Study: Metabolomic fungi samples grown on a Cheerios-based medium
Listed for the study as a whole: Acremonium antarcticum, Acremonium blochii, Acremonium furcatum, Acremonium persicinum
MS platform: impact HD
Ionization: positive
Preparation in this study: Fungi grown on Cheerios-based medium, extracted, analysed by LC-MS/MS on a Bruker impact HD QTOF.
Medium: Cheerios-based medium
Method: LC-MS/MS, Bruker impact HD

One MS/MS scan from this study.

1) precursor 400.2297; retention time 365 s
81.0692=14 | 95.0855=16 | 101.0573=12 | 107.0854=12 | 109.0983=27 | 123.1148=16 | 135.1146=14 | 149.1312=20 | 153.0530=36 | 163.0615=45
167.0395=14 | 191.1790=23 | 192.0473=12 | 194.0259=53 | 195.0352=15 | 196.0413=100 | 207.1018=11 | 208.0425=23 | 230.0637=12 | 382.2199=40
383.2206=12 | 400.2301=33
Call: By mass alone: 149.1312 C11H17+, 107.0854 C8H11+, 95.0855 C7H11+, 81.0692 C6H9+.
